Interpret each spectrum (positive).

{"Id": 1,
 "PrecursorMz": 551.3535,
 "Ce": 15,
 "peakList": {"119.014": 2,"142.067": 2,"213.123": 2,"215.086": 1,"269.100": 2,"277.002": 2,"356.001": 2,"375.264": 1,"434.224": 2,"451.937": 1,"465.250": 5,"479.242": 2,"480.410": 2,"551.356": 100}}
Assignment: The ion is C29H52NaO8+. A better scan would help confirm this. Elutes at 547 s.

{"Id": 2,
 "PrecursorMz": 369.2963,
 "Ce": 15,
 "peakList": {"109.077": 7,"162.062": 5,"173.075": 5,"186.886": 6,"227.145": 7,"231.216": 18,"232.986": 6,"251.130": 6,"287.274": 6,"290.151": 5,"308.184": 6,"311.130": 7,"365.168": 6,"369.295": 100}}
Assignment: Small ions: 109.077 C6H9N2+. No formula scored well. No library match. Elutes at 592 s.

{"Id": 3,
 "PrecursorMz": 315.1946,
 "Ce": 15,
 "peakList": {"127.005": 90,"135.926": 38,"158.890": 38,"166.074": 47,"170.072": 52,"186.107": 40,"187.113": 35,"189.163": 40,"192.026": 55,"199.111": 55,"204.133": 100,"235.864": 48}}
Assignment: The ion is C20H27O3+. A better scan would help confirm this. Some main peaks are unassigned, so the spectrum may be mixed. Elutes at 504 s.

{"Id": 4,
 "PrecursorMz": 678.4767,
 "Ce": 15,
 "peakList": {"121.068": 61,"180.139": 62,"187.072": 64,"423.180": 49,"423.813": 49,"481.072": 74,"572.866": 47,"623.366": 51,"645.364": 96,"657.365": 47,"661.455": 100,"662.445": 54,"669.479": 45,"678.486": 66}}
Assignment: The ion is C35H68NO11+. A better scan would help confirm this. Some main peaks are unassigned, so the spectrum may be mixed. Elutes at 544 s.

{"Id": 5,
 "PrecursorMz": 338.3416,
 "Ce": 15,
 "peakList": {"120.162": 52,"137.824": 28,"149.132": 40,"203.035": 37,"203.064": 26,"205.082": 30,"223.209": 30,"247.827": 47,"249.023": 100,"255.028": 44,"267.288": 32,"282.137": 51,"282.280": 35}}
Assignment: Ion formula probably C22H44NO+. A better scan would help confirm this. Some main peaks are unassigned, so the spectrum may be mixed. Elutes at 660 s.

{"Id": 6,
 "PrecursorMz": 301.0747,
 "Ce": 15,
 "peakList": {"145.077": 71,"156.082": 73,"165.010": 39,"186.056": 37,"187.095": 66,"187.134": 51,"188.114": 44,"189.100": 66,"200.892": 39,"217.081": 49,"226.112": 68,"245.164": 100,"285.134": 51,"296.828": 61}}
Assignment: Ion formula probably C18H15NaOP+. Another ion of the same compound would help confirm this. Some main peaks are unassigned, so the spectrum may be mixed. The spectrum may be mixed. Elutes at 650 s.

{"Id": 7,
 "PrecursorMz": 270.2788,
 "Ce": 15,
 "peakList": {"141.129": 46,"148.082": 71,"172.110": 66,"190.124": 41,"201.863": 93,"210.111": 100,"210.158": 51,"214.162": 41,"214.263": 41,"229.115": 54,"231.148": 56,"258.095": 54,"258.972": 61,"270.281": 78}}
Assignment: The ion is C17H36NO+. A better scan would help confirm this. Some main peaks are unassigned, so the spectrum may be mixed. Elutes at 583 s.

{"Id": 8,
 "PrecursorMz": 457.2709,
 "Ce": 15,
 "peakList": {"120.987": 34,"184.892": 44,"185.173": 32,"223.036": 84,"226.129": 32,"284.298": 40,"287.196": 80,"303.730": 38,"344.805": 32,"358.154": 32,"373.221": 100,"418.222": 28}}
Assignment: Ion formula probably C26H42KO4+. Another ion of the same compound would help confirm this. Some main peaks are unassigned, so the spectrum may be mixed. Elutes at 669 s.

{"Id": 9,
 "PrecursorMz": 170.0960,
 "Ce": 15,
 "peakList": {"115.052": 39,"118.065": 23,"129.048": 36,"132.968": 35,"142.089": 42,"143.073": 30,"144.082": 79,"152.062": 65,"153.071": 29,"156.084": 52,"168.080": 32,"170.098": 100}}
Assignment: Ion formula probably C12H12N+. Elutes at 564 s.

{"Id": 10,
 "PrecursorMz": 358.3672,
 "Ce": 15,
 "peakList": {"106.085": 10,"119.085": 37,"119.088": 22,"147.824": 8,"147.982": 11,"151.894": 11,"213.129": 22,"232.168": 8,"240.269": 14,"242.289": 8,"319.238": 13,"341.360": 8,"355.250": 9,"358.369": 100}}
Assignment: Ion formula probably C22H48NO2+. A better scan would help confirm this. Elutes at 510 s.

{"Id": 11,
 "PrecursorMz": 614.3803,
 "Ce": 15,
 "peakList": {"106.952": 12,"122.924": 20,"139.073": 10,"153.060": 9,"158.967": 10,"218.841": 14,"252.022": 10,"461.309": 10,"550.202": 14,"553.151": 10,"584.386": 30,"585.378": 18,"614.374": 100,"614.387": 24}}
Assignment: No formula scored well. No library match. The spectrum may be mixed. Elutes at 623 s.

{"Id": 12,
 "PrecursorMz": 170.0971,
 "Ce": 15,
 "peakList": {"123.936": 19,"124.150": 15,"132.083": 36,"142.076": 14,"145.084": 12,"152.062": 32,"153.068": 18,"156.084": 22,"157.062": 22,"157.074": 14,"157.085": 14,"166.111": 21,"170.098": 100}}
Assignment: Ion formula probably C12H12N+. A better scan would help confirm this. Elutes at 676 s.

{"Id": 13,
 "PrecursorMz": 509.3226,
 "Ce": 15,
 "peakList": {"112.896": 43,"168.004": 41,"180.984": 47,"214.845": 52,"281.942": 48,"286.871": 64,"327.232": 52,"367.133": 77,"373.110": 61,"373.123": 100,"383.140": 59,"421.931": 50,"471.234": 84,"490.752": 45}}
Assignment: Ion formula probably C27H50KO6+. Another ion of the same compound would help confirm this. Some main peaks are unassigned, so the spectrum may be mixed. Elutes at 692 s.

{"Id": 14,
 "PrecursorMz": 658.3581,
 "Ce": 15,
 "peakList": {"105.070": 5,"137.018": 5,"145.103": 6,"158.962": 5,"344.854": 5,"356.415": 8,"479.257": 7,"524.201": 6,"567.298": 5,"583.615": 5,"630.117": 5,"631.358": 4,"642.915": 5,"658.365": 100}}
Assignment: Neutral losses: C3H9NO2 to 567.298. Small ions: 105.070 C8H9+. No formula scored well. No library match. The spectrum may be mixed. Elutes at 515 s.

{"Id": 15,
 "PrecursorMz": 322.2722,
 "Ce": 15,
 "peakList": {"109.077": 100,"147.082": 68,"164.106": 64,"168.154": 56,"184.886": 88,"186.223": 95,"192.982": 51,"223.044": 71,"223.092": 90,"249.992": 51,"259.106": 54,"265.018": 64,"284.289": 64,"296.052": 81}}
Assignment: Ion formula probably C18H37NNaO2+. Another ion of the same compound would help confirm this. Some main peaks are unassigned, so the spectrum may be mixed. Elutes at 569 s.

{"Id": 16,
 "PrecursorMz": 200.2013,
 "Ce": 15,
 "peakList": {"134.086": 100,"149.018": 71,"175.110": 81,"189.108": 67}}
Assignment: Ion formula probably C12H26NO+. A better scan would help confirm this. Some main peaks are unassigned, so the spectrum may be mixed. Elutes at 502 s.

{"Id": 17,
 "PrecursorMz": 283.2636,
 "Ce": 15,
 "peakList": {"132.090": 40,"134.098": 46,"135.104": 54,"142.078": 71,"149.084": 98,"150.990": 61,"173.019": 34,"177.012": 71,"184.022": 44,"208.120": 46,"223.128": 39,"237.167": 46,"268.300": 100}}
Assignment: The ion is C18H35O2+. May be an in-source fragment. Some main peaks are unassigned, so the spectrum may be mixed. Elutes at 499 s.

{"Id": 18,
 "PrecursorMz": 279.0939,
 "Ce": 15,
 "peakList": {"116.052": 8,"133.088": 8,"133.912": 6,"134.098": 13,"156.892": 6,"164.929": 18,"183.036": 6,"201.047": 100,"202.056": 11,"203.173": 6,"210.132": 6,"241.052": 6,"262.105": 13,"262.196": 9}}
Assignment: Tentatively Triphenylphosphine oxide, O=P(c1ccccc1)(c1ccccc1)c1ccccc1 (C18H15OP, [M+H]+). Class: Benzene and substituted derivatives. (p = 0.54) The spectrum may be mixed. Elutes at 497 s.
Annotated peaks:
- 201.047: C12H10OP+ loss of C6H6
Ranked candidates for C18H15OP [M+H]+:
- 0.54 Triphenylphosphine oxide, O=P(c1ccccc1)(c1ccccc1)c1ccccc1
- 0.04 2-diphenylphosphanylphenol, Oc1ccccc1P(c1ccccc1)c1ccccc1
- 0.03 4-diphenylphosphanylphenol, Oc1ccc(P(c2ccccc2)c2ccccc2)cc1
- 0.39 none of these

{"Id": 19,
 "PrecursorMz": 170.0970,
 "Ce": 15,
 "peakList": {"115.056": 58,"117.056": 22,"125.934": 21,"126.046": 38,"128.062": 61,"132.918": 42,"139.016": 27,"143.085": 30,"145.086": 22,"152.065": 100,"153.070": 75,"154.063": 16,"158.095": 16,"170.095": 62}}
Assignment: Neutral losses: NH3 to 153.070, HCN to 143.085. No formula scored well. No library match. Elutes at 629 s.

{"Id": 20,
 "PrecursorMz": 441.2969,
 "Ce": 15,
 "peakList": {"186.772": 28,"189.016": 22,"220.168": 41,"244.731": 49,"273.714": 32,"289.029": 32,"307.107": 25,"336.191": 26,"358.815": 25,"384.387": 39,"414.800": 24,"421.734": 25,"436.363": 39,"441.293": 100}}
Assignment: The ion is C26H42NaO4+. Another ion of the same compound would help confirm this. Some main peaks are unassigned, so the spectrum may be mixed. Elutes at 668 s.

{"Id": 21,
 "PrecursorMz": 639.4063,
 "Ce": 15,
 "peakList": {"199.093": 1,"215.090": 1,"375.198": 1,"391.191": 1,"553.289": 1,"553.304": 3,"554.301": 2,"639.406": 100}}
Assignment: Ion formula probably C35H59O10+. A better scan would help confirm this. Elutes at 543 s.

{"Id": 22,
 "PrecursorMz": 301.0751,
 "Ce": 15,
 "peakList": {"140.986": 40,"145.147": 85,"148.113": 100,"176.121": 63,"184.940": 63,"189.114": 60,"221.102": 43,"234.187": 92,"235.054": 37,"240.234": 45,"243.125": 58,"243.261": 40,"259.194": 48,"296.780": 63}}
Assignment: The ion is C18H15NaOP+. Another ion of the same compound would help confirm this. Some main peaks are unassigned, so the spectrum may be mixed. The spectrum may be mixed. Elutes at 704 s.

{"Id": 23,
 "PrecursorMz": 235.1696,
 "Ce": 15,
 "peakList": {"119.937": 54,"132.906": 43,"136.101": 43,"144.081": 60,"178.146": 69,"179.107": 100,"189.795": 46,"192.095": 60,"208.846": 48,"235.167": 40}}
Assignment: Ion formula probably C15H23O2+. Some main peaks are unassigned, so the spectrum may be mixed. Elutes at 511 s.

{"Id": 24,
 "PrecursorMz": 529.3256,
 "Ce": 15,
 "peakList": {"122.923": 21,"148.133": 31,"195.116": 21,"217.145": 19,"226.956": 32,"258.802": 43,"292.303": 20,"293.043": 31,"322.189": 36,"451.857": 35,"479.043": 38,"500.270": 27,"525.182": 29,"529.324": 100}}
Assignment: Small ions: 148.133 C7H18NO2+. No formula scored well. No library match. The spectrum may be mixed. Elutes at 615 s.

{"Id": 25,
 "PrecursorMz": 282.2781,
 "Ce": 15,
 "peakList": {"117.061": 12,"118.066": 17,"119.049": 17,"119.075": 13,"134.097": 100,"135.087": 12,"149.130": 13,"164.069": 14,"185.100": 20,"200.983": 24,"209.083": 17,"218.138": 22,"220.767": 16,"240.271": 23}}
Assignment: Ion formula probably C18H36NO+. A better scan would help confirm this. The spectrum may be mixed. Elutes at 585 s.

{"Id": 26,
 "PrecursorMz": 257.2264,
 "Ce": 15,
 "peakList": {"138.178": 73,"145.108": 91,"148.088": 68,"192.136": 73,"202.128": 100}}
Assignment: Ion formula probably C19H29+. A better scan would help confirm this. Some main peaks are unassigned, so the spectrum may be mixed. Elutes at 500 s.

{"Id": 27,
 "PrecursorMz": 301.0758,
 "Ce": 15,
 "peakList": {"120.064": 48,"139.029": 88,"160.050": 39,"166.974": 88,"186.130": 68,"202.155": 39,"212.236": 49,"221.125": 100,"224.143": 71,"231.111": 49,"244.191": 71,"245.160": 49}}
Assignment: Ion formula probably C18H15NaOP+. Another ion of the same compound would help confirm this. Some main peaks are unassigned, so the spectrum may be mixed. The spectrum may be mixed. Elutes at 613 s.

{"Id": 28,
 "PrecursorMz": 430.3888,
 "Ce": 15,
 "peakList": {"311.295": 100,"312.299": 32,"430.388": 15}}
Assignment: Ion formula probably C25H52NO4+. A better scan would help confirm this. (p = 0.79). Elutes at 518 s.
Annotated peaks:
- 430.388: C25H52NO4+ precursor
- 311.295: C20H39O2+

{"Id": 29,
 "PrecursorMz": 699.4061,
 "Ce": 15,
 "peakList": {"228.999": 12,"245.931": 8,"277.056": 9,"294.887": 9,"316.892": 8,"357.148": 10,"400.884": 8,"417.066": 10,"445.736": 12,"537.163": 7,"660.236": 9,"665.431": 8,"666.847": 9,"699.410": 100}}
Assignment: Ion formula probably C35H64KO11+. Another ion of the same compound would help confirm this. Elutes at 545 s.

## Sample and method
MS platform: Waters SYNAPT G2-S
